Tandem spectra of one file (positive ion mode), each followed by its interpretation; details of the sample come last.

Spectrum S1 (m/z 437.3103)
**LARGE** 199.169 [C12H23O2+]
**SMALL** 89.060 [C4H9O2+] 133.086 200.171 379.204 435.236
Annotation: Tentatively CCCCCCCCCC(=O)OCCOCCOCCOCCOCCOCCO (C22H44O8, [M+H]+). Likely class: Fatty Acyls. Observed at 3.8 min.
Chance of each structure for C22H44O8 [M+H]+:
- CCCCCCCCCC(=O)OCCOCCOCCOCCOCCOCCO 57%
- not listed 43%

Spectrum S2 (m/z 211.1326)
**LARGE** 93.070 [C7H9+] 109.068 151.111 [C10H15O+ loss of C2H4O2]
**SMALL** 91.055 95.051 129.024 144.995 161.070 165.123 182.025
Annotation: Likely formula C12H18O3 ([M+H]+, ion C12H19O3+). This scan alone may not settle the call. Observed at 2.9 min.
Chance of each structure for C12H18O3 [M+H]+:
- Jasmonic acid, CCC=CCC1C(=O)CCC1CC(=O)O 12%
- not listed 88%

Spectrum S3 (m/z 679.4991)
**LARGE** 171.137 [C10H19O2+] 227.200 [C14H27O2+] 228.204
**SMALL** 172.140 199.169 311.294 676.447
Annotation: Likely CCCCCCCCCCCC(=O)OCCOCCOCCOCCOCCOCCOCCOCCOC(=O)CCCCCCC or a close isomer (C36H70O11, [M+H]+). Observed at 6.3 min.
Chance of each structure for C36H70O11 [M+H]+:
- CCCCCCCCCCCC(=O)OCCOCCOCCOCCOCCOCCOCCOCCOC(=O)CCCCCCC 74%
- not listed 26%

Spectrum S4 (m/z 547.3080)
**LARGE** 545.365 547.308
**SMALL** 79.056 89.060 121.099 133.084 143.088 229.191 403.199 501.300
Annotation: Mass differences fit CH2O2 to 501.300. By mass alone: 89.060 C4H9O2+. Formula: undetermined. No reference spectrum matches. Observed at 3.5 min.

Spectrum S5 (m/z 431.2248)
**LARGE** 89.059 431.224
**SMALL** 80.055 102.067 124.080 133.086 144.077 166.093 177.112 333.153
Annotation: By mass alone: 133.086 C6H13O3+, 89.059 C4H9O2+. Commonly read as 133.086 (polyethylene glycol unit), 89.059 (polyethylene glycol unit), though other structures fit. Formula: undetermined. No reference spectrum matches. Observed at 2.6 min.

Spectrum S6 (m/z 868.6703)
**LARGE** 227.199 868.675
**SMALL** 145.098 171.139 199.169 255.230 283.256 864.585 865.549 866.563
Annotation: Formula: undetermined. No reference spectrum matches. Observed at 7.1 min.

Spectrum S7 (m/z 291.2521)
**LARGE** 85.102 [C6H13+] 89.059 133.087 151.097 [C6H15O4+] 291.249 [C16H35O4+ precursor]
**SMALL** 132.980 134.995 150.812 153.009 227.197
Annotation: Likely formula C16H34O4 ([M+H]+, ion C16H35O4+). This scan alone may not settle the call. Observed at 4.2 min.
Chance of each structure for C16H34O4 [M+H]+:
- 2-[2-(2-decoxyethoxy)ethoxy]ethanol, CCCCCCCCCCOCCOCCOCCO 32%
- not listed 68%

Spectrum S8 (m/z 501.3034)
**LARGE** 501.304 [C24H46NaO9+ precursor]
**SMALL** 228.204 261.127 275.109 [C10H20NaO7+] 319.136 [C12H24NaO8+] 320.139 443.298 444.304 457.277
Annotation: Likely CCCCCCCCCCCC(=O)OCCOCCOCCOCCOCCOCC(=O)O or a close isomer (C24H46O9, [M+Na]+). Likely class: Carboxylic acids and derivatives. Observed at 4.5 min.
Chance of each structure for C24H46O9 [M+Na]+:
- CCCCCCCCCCCC(=O)OCCOCCOCCOCCOCCOCC(=O)O 74%
- not listed 26%

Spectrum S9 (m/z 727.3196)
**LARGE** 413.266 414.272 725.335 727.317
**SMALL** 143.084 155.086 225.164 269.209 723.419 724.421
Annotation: By mass alone: 155.086 C12H11+. Formula: undetermined. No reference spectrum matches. Observed at 3.5 min.

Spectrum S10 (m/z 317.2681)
**LARGE** 255.232 [C16H31O2+ loss of C2H6O2] 256.237
**SMALL** 81.070 [C6H9+] 83.084 95.088 97.103 109.101 [C8H13+] 123.112 211.205 [C14H27O+] 212.206
Annotation: Tentatively 2-(2-hydroxyethoxy)ethyl tetradecanoate, CCCCCCCCCCCCCC(=O)OCCOCCO or a related isomer (C18H36O4, [M+H]+). Likely class: Fatty Acyls. This scan alone may not settle the call. Observed at 5.5 min.
Chance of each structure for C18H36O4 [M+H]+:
- 2-(2-hydroxyethoxy)ethyl tetradecanoate, CCCCCCCCCCCCCC(=O)OCCOCCO 69%
- not listed 31%

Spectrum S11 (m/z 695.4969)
**LARGE** 311.294 [C20H39O2+] 312.297
**SMALL** 89.059 [C4H9O2+] 133.085 [C6H13O3+] 177.111 681.516 682.519
Annotation: Likely CCCCCCCCCCCCCCCCCC(=O)OCCOCCOCCOCCOCCOCCOCCOCCOCC(=O)O or a close isomer (C36H70O12, [M+H]+). Observed at 6.2 min.
Chance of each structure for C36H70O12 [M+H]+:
- CCCCCCCCCCCCCCCCCC(=O)OCCOCCOCCOCCOCCOCCOCCOCCOCC(=O)O 71%
- not listed 29%

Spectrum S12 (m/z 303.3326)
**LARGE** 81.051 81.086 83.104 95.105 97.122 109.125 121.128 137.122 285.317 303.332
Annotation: Formula: undetermined. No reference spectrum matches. Observed at 5.8 min.

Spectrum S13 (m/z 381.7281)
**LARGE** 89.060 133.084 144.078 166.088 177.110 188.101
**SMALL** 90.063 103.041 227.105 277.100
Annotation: By mass alone: 89.060 C4H9O2+. Commonly read as 89.060 (polyethylene glycol unit), though other structures fit. Formula: undetermined. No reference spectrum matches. Observed at 2.3 min.

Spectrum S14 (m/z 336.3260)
**LARGE** 81.069 [C6H9+] 83.085 [C6H11+] 95.085 [C7H11+] 109.099 142.121 245.227 301.287 [C22H37+ loss of H2O + NH3] 319.300 [C22H39O+ loss of NH3] 320.299 336.326 [C22H42NO+ precursor]
Annotation: Probably FA 22:2 amide, C22H41NO, as [M+H]+. Observed at 6.8 min.

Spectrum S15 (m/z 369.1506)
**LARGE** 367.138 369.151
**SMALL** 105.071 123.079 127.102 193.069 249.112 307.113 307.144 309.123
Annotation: Best ion formula, uncertain: C16H26NaO8+. This scan alone may not settle the call. Observed at 2.8 min.

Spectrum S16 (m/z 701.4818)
**LARGE** 701.481 [C36H70NaO11+ precursor]
**SMALL** 171.138 [C10H19O2+] 227.201 [C14H27O2+] 228.204 311.294 [C20H39O2+] 312.297 501.301 [C24H46NaO9+] 557.367 [C28H54NaO9+]
Annotation: Likely formula C36H70O11 ([M+Na]+, ion C36H70NaO11+). Likely class: Fatty Acyls. Observed at 6.3 min.
Chance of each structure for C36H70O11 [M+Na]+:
- CCCCCCCCCCCC(=O)OCCOCCOCCOCCOCCOCCOCCOCCOC(=O)CCCCCCC 45%
- CCCCCCCCCCCC(=O)OCCOCCOCCOCCOCCOCCOCCOCCOC(=O)C(CC)CCCC 18%
- not listed 37%

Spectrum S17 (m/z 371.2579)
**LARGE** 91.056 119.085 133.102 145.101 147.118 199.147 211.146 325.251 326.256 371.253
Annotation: Mass differences fit CH2O2 to 325.251. By mass alone: 145.101 C11H13+, 133.102 C10H13+, 119.085 C9H11+. Formula: undetermined. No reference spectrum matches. Observed at 3.6 min.

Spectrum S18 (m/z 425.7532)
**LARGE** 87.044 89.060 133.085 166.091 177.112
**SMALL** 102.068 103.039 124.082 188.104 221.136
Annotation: By mass alone: 103.039 C4H7O3+, 89.060 C4H9O2+, 87.044 C4H7O2+. Commonly read as 89.060 (polyethylene glycol unit), though other structures fit. Formula: undetermined. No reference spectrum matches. Observed at 2.5 min.

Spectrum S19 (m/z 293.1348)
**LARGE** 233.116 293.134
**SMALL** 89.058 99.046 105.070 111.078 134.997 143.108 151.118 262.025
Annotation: Best ion formula, uncertain: C14H22NaO5+. This scan alone may not settle the call. Observed at 2.8 min.

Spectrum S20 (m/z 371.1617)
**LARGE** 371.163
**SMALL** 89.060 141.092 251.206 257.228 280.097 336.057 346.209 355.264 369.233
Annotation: Mass differences fit C3H9NO2 to 280.097. By mass alone: 89.060 C4H9O2+. Commonly read as 89.060 (polyethylene glycol unit), though other structures fit. Formula: undetermined. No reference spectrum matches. Observed at 3.6 min.

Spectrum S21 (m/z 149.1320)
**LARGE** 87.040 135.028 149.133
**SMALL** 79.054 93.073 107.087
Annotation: Ion formula C11H17+; adduct and structure open. Observed at 3.5 min.

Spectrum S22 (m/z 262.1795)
**LARGE** 229.144 244.170 [C16H22NO+ loss of H2O] 262.180 [C16H24NO2+ precursor]
**SMALL** 144.057 145.059 172.073 201.114 214.121 [C14H16NO+ loss of C2H8O] 230.150 245.173
Annotation: Likely formula C16H23NO2 ([M+H]+, ion C16H24NO2+). This scan alone may not settle the call. Observed at 4.1 min.

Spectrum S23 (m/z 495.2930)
**LARGE** 255.231 [C16H31O2+] 256.235
**SMALL** 89.060 133.086 493.312 495.292 [C25H44NaO8+ precursor]
Annotation: Best ion formula, uncertain: C25H44NaO8+. This scan alone may not settle the call. Observed at 5.1 min.

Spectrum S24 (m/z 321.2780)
**LARGE** 81.070 [C6H9+] 95.085 [C7H11+] 321.278 [C21H37O2+ precursor]
**SMALL** 79.055 [C6H7+] 87.045 [C4H7O2+] 93.070 [C7H9+] 107.083 109.101 [C8H13+] 135.118 163.148 [C12H19+]
Annotation: Best ion formula, uncertain: C21H37O2+. Observed at 5.3 min.

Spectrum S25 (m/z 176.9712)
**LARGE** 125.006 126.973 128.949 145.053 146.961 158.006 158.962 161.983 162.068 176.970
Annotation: Best ion formula, uncertain: CH7O6P2+. Much of the strong signal is not assigned to this ion. Observed at 2.2 min.

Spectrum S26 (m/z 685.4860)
**LARGE** 685.486 [C36H70NaO10+ precursor]
**SMALL** 227.199 228.203 339.325 [C22H43O2+] 340.327 485.309 [C24H46NaO8+] 513.341 [C26H50NaO8+] 682.544
Annotation: Tentatively CCCCCCCCCCCC(=O)OCCOCCOCCOCCOCCOCCOCCOC(=O)CCCCCCCCC or a related isomer (C36H70O10, [M+Na]+). Observed at 6.9 min.
Chance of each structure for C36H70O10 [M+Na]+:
- CCCCCCCCCCCC(=O)OCCOCCOCCOCCOCCOCCOCCOC(=O)CCCCCCCCC 64%
- not listed 36%

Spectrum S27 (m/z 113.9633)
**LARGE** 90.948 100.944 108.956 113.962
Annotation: Probably not a sample metabolite as such: iron adduct ion, FeC2H4NO+. This scan alone may not settle the call. Observed at 2.5 min.

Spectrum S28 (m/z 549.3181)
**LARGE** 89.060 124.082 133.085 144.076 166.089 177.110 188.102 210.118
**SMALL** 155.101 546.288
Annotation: By mass alone: 144.076 C5H10N3O2+, 89.060 C4H9O2+. Commonly read as 89.060 (polyethylene glycol unit), though other structures fit. Formula: undetermined. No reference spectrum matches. Observed at 2.6 min.

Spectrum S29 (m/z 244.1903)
**LARGE** 226.179 [C13H24NO2+ loss of H2O]
**SMALL** 83.086 114.093 121.101 [C9H13+] 181.157 191.146 198.190 208.168 [C13H22NO+ loss of 2 H2O] 225.751 227.158
Annotation: Likely formula C13H25NO3 ([M+H]+, ion C13H26NO3+). Observed at 3.0 min.

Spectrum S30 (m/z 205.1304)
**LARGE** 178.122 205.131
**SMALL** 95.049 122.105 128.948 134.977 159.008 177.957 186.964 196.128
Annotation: Ion formula C10H18N2NaO+; adduct and structure open. Another ion of the same compound would help confirm this. Observed at 2.3 min.

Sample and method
Organism: Homo sapiens
Acquired on: maXis
Run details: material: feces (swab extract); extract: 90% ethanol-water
Dataset: AMG Veg 500 09222016
Tags: fecal, American Gut, plant eaters
Accession: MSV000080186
